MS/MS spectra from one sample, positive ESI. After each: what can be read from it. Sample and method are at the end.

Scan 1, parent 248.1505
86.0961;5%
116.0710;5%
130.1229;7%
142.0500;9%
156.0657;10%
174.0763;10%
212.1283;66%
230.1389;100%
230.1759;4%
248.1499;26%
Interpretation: Ion C11H22NO5+, likely [M+H]+ of C11H21NO5; structure open. (p = 0.75). It comes off at 62 s.
Peak formulas, by exact mass: m/z 248.1499 precursor | m/z 230.1389 C11H20NO4+ (loss of H2O) | m/z 212.1283 C11H18NO3+ (loss of 2 H2O) | m/z 174.0763 C7H12NO4+ (loss of C4H10O) | m/z 130.1229 C7H16NO+ | m/z 116.0710 C5H10NO2+ | m/z 86.0961 C5H12N+

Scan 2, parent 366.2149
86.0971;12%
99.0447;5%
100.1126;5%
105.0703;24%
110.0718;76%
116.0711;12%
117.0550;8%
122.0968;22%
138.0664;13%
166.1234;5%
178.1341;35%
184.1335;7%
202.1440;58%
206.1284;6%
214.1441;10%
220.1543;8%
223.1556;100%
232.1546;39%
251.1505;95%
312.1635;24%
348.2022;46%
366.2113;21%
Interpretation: Formula candidates: C17H28N5O4+, score 0.50. Low-mass fragments fit 138.0664 C6H8N3O+, 122.0968 C8H12N+, 117.0550 C5H9O3+, 116.0711 C5H10NO2+, 105.0703 C8H9+, 100.1126 C6H14N+, 86.0971 C5H12N+. It comes off at 65 s.

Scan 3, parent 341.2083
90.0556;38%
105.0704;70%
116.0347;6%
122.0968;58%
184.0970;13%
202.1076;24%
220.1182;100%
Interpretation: Formula candidates: C17H29N2O5+, score 0.39. Low-mass fragments fit 122.0968 C8H12N+, 116.0347 C4H6NO3+, 105.0704 C8H9+, 90.0556 C3H8NO2+. It comes off at 66 s.

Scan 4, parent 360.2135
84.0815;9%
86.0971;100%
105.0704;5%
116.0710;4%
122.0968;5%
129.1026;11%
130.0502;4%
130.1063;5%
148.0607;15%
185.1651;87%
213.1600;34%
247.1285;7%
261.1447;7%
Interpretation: Tentatively Ile-Val-Glu, CCC(C)C(N)C(=O)NC(C(=O)NC(CCC(=O)O)C(=O)O)C(C)C or a related isomer (C16H29N3O6, [M+H]+). Likely class: Polypeptides. (p = 0.52). It comes off at 66 s.
Ranked candidates for C16H29N3O6 [M+H]+: Leu-Val-Glu, CC(C)CC(N)C(=O)NC(C(=O)NC(CCC(=O)O)C(=O)O)C(C)C: 18% | Ile-Val-Glu, CCC(C)C(N)C(=O)NC(C(=O)NC(CCC(=O)O)C(=O)O)C(C)C: 9% | Val-Leu-Glu, CC(C)CC(NC(=O)C(N)C(C)C)C(=O)NC(CCC(=O)O)C(=O)O: 4% | not listed: 69%
Peak formulas, by exact mass: m/z 261.1447 C11H21N2O5+ (loss of C5H9NO) | m/z 247.1285 C10H19N2O5+ | m/z 213.1600 C11H21N2O2+ | m/z 185.1651 C10H21N2O+ | m/z 148.0607 C5H10NO4+ | m/z 130.0502 C5H8NO3+ | m/z 129.1026 C6H13N2O+ | m/z 122.0968 C8H12N+ | m/z 116.0710 C5H10NO2+ | m/z 105.0704 C8H9+ | m/z 86.0971 C5H12N+ | m/z 84.0815 C5H10N+

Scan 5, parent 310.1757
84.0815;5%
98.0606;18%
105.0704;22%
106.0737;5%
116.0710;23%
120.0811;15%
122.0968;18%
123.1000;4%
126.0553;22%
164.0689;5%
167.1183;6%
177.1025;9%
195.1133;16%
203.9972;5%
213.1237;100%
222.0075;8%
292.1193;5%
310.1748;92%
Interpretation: Formula candidates: C15H24N3O4+, score 0.25. Low-mass fragments fit 126.0553 C6H8NO2+, 122.0968 C8H12N+, 120.0811 C8H10N+, 116.0710 C5H10NO2+, 105.0704 C8H9+, 98.0606 C5H8NO+. It comes off at 67 s.

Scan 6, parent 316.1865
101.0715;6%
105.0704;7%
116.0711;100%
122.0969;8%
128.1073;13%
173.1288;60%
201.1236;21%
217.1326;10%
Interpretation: Tentatively Val-Thr-Pro, CC(C)C(N)C(=O)NC(C(=O)N1CCCC1C(=O)O)C(C)O or a related isomer (C14H25N3O5, [M+H]+). Likely class: Carboxylic acids and derivatives. (p = 0.51). It comes off at 67 s.
Ranked candidates for C14H25N3O5 [M+H]+: Thr-Val-Pro, CC(C)C(NC(=O)C(N)C(C)O)C(=O)N1CCCC1C(=O)O: 29% | Val-Thr-Pro, CC(C)C(N)C(=O)NC(C(=O)N1CCCC1C(=O)O)C(C)O: 5% | Leu-Ser-Pro, CC(C)CC(N)C(=O)NC(CO)C(=O)N1CCCC1C(=O)O: 4% | Ser-Leu-Pro, CC(C)CC(NC(=O)C(N)CO)C(=O)N1CCCC1C(=O)O: 4% | not listed: 58%
Peak formulas, by exact mass: m/z 201.1236 C9H17N2O3+ | m/z 173.1288 C8H17N2O2+ | m/z 128.1073 C7H14NO+ | m/z 122.0969 C8H12N+ | m/z 116.0711 C5H10NO2+ | m/z 105.0704 C8H9+ | m/z 101.0715 C4H9N2O+

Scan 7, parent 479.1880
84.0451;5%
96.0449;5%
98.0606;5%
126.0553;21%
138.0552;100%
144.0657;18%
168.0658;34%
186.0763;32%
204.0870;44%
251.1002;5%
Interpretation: [M+H-H2O]+ of C19H32N2O13; probably (NAG)(NAM)-None, CC(=O)NC1C(OC2C(CO)OC(O)C(NC(C)=O)C2OC(C)C(=O)O)OC(CO)C(O)C1O or a near isomer. Likely class: Organooxygen compounds. (p = 0.82). It comes off at 68 s.
Ranked candidates: (NAG)(NAM)-None, CC(=O)NC1C(OC2C(CO)OC(O)C(NC(C)=O)C2OC(C)C(=O)O)OC(CO)C(O)C1O as [M+H-H2O]+: 43% | (NAG)(anNAM)-None, CC(=O)NC1C(OC2C3COC(O3)C(NC(C)=O)C2OC(C)C(=O)O)OC(CO)C(O)C1O as [M+H]+: 7% | beta-MurNAc-(1->4)-GlcpNAc, CC(=O)NC1C(O)OC(CO)C(OC2OC(CO)C(O)C(OC(C)C(=O)O)C2NC(C)=O)C1O as [M+H-H2O]+: 7% | CC(=O)NC1C(OC(=O)C(C)OC2C(O)C(CO)OC(O)C2NC(C)=O)OC(CO)C(O)C1O as [M+H-H2O]+: 3% | not listed: 40%
Peak formulas, by exact mass: m/z 204.0870 C8H14NO5+ | m/z 186.0763 C8H12NO4+ | m/z 168.0658 C8H10NO3+ | m/z 144.0657 C6H10NO3+ | m/z 138.0552 C7H8NO2+ | m/z 126.0553 C6H8NO2+ | m/z 98.0606 C5H8NO+ | m/z 96.0449 C5H6NO+ | m/z 84.0451 C4H6NO+

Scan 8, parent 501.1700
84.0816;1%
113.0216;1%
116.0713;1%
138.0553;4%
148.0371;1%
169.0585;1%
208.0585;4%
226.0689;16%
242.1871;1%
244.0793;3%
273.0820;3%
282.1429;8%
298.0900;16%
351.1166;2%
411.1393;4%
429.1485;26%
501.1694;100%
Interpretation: [M+Na]+ of C19H30N2O12, probably (NAG)(anNAM)-None, CC(=O)NC1C(OC2C3COC(O3)C(NC(C)=O)C2OC(C)C(=O)O)OC(CO)C(O)C1O. (p = 0.75). It comes off at 69 s.
Ranked candidates for C19H30N2O12 [M+Na]+: (NAG)(anNAM)-None, CC(=O)NC1C(OC2C3COC(O3)C(NC(C)=O)C2OC(C)C(=O)O)OC(CO)C(O)C1O: 75% | not listed: 25%
Peak formulas, by exact mass: m/z 501.1694 precursor | m/z 429.1485 C16H26N2NaO10+ (loss of C3H4O2) | m/z 351.1166 C14H20N2NaO7+ | m/z 298.0900 C11H17NNaO7+ | m/z 273.0820 C8H17O10+ | m/z 244.0793 C8H15NNaO6+ | m/z 226.0689 C8H13NNaO5+ | m/z 208.0585 C8H11NNaO4+ | m/z 169.0585 C5H10N2NaO3+ | m/z 148.0371 C6H7NNaO2+ | m/z 138.0553 C7H8NO2+ | m/z 116.0713 C5H10NO2+ | m/z 113.0216 C3H6NaO3+ | m/z 84.0816 C5H10N+

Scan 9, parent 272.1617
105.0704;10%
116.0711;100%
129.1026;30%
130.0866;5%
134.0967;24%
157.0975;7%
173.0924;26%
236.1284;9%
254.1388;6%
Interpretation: Tentative composition C12H22N3O4+. (p = 0.79). It comes off at 71 s.
Peak formulas, by exact mass: m/z 173.0924 C7H13N2O3+ (loss of C5H9NO) | m/z 157.0975 C7H13N2O2+ | m/z 134.0967 C9H12N+ | m/z 130.0866 C6H12NO2+ | m/z 129.1026 C6H13N2O+ | m/z 116.0711 C5H10NO2+ | m/z 105.0704 C8H9+

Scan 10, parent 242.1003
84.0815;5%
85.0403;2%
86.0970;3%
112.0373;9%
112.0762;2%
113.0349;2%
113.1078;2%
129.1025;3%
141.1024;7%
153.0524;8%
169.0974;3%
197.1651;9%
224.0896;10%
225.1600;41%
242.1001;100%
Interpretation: The ion is C9H17NNaO5+. It comes off at 71 s.

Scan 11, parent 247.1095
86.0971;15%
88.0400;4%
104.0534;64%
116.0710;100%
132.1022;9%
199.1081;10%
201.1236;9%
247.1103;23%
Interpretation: [M+H]+ of C10H18N2O3S; probably Methionylproline, CSCCC(N)C(=O)N1CCCC1C(=O)O or a near isomer. Likely class: Carboxylic acids and derivatives. (p = 0.71). It comes off at 73 s.
Ranked candidates for C10H18N2O3S [M+H]+: Methionylproline, CSCCC(N)C(=O)N1CCCC1C(=O)O: 71% | not listed: 29%
Peak formulas, by exact mass: m/z 247.1103 precursor | m/z 201.1236 C9H17N2O3+ (loss of CH2S) | m/z 199.1081 C9H15N2O3+ (loss of CH4S) | m/z 132.1022 C6H14NO2+ | m/z 116.0710 C5H10NO2+ | m/z 104.0534 C4H10NS+ | m/z 88.0400 C3H6NO2+ | m/z 86.0971 C5H12N+

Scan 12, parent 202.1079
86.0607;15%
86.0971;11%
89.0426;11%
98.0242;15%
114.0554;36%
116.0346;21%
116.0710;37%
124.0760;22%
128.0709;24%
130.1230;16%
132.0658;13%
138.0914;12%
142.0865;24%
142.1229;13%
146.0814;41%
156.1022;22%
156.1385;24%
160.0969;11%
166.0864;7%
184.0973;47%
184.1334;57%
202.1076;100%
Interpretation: The ion is C9H16NO4+. (p = 1.00). It comes off at 75 s.
Peak formulas, by exact mass: m/z 202.1076 precursor | m/z 184.0973 C9H14NO3+ (loss of H2O) | m/z 166.0864 C9H12NO2+ (loss of 2 H2O) | m/z 160.0969 C7H14NO3+ (loss of C2H2O) | m/z 156.1022 C8H14NO2+ (loss of CH2O2) | m/z 146.0814 C6H12NO3+ (loss of C3H4O) | m/z 142.0865 C7H12NO2+ (loss of C2H4O2) | m/z 138.0914 C8H12NO+ (loss of CH2O2 + H2O) | m/z 132.0658 C5H10NO3+ (loss of C4H6O) | m/z 130.1230 C7H16NO+ (loss of C2O3) | m/z 128.0709 C6H10NO2+ (loss of C3H6O2) | m/z 124.0760 C7H10NO+ (loss of C2H6O3) | m/z 116.0710 C5H10NO2+ (loss of C4H6O2) | m/z 116.0346 C4H6NO3+ (loss of C5H10O) | m/z 114.0554 C5H8NO2+ (loss of C4H8O2) | m/z 98.0242 C4H4NO2+ | m/z 86.0971 C5H12N+ | m/z 86.0607 C4H8NO+

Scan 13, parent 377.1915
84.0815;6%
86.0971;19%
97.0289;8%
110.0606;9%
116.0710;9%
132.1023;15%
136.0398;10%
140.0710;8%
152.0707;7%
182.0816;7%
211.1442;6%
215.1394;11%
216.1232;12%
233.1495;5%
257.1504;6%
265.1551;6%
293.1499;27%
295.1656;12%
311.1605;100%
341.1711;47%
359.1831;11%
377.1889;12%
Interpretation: Tentative composition C16H29N2O8+. (p = 0.81). It comes off at 76 s.
Peak formulas, by exact mass: m/z 377.1889 precursor | m/z 359.1831 C16H27N2O7+ (loss of H2O) | m/z 341.1711 C16H25N2O6+ (loss of 2 H2O) | m/z 311.1605 C15H23N2O5+ (loss of CH6O3) | m/z 295.1656 C15H23N2O4+ (loss of CH6O4) | m/z 293.1499 C15H21N2O4+ (loss of CH8O4) | m/z 265.1551 C14H21N2O3+ | m/z 257.1504 C12H21N2O4+ | m/z 233.1495 C10H21N2O4+ | m/z 216.1232 C10H18NO4+ | m/z 215.1394 C10H19N2O3+ | m/z 211.1442 C11H19N2O2+ | m/z 182.0816 C9H12NO3+ | m/z 152.0707 C8H10NO2+ | m/z 140.0710 C7H10NO2+ | m/z 136.0398 C7H6NO2+ | m/z 132.1023 C6H14NO2+ | m/z 116.0710 C5H10NO2+ | m/z 110.0606 C6H8NO+ | m/z 97.0289 C5H5O2+ | m/z 86.0971 C5H12N+ | m/z 84.0815 C5H10N+

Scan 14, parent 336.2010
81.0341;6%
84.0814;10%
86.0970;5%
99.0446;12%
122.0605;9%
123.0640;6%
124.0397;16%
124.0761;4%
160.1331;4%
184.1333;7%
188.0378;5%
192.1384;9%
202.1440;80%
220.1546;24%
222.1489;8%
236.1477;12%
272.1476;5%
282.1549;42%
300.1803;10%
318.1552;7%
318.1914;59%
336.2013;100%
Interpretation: Tentative composition C15H30NO7+. A better scan would help confirm this. (p = 0.73). It comes off at 79 s.
Peak formulas, by exact mass: m/z 336.2013 precursor | m/z 318.1914 C15H28NO6+ (loss of H2O) | m/z 300.1803 C15H26NO5+ (loss of 2 H2O) | m/z 282.1549 C11H24NO7+ (loss of C4H6) | m/z 222.1489 C13H20NO2+ | m/z 220.1546 C10H22NO4+ | m/z 202.1440 C10H20NO3+ | m/z 192.1384 C12H18NO+ | m/z 184.1333 C10H18NO2+ | m/z 160.1331 C8H18NO2+ | m/z 124.0761 C7H10NO+ | m/z 124.0397 C6H6NO2+ | m/z 122.0605 C7H8NO+ | m/z 99.0446 C5H7O2+ | m/z 86.0970 C5H12N+ | m/z 84.0814 C5H10N+ | m/z 81.0341 C5H5O+

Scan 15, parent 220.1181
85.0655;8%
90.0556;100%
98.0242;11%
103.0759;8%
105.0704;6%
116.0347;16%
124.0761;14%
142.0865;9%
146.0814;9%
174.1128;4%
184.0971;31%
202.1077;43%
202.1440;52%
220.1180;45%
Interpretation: [M+H]+ of C9H17NO5, probably pantothenic acid, CC(C)(CO)C(O)C(=O)NCCC(=O)O. (p = 0.85). It comes off at 79 s.
Ranked candidates for C9H17NO5 [M+H]+: pantothenic acid, CC(C)(CO)C(O)C(=O)NCCC(=O)O: 85% | not listed: 15%
Peak formulas, by exact mass: m/z 220.1180 precursor | m/z 202.1077 C9H16NO4+ (loss of H2O) | m/z 184.0971 C9H14NO3+ (loss of 2 H2O) | m/z 174.1128 C8H16NO3+ (loss of CH2O2) | m/z 146.0814 C6H12NO3+ (loss of C3H6O2) | m/z 142.0865 C7H12NO2+ (loss of C2H6O3) | m/z 124.0761 C7H10NO+ (loss of C2H8O4) | m/z 116.0347 C4H6NO3+ | m/z 105.0704 C8H9+ | m/z 103.0759 C5H11O2+ | m/z 98.0242 C4H4NO2+ | m/z 90.0556 C3H8NO2+ | m/z 85.0655 C5H9O+

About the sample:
Species: Mus musculus
MS platform: Q Exactive
Study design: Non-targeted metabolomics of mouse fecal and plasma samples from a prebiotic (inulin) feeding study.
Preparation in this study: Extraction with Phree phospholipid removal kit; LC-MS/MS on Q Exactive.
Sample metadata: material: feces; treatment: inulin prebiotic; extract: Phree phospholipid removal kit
Data set: Plasma and Fecal Samples
